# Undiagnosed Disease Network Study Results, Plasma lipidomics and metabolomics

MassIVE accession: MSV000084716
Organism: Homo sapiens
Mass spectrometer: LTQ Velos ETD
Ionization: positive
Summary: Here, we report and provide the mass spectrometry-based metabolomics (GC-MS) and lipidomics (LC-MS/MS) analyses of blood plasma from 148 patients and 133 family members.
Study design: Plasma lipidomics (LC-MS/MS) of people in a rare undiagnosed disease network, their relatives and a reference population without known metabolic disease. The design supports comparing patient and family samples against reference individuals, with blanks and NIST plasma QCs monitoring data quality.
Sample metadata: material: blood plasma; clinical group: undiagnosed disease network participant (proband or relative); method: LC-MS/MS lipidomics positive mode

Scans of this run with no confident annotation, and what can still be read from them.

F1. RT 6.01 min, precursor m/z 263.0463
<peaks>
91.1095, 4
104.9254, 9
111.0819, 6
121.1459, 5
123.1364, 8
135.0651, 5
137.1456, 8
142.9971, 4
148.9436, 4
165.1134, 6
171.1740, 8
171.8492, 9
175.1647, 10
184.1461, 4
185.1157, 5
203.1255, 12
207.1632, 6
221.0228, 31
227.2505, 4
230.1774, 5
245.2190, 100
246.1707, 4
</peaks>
Formula: undetermined. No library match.

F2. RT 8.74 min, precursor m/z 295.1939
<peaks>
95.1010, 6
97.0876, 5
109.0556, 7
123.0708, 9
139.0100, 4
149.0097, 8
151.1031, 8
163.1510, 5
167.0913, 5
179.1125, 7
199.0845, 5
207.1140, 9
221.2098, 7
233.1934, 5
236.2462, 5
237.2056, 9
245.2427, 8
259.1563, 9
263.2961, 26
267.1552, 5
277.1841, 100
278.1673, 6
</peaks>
Losses from the precursor: H2O to 277.1841. Formula: undetermined. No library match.

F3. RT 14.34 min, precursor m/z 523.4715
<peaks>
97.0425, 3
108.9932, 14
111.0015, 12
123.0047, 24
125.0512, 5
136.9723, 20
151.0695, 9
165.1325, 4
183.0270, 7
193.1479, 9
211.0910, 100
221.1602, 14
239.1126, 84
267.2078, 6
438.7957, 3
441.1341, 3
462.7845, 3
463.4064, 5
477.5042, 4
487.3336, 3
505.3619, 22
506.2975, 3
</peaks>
Ion formula C33H63O4+; adduct and structure open. This scan alone may not settle the call. Much of the strong signal is not assigned to this ion.

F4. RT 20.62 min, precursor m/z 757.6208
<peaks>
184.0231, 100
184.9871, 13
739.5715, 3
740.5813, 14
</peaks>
Ion formula probably C43H86N2O6P+.

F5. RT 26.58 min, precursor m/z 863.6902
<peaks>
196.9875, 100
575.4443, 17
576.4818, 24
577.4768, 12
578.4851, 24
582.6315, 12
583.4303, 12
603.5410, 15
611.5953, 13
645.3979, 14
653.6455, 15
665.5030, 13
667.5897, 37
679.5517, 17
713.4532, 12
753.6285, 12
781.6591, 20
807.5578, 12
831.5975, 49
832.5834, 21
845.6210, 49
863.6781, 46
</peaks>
Ion formula probably C59H91O4+. Much of the strong signal is not assigned to this ion.
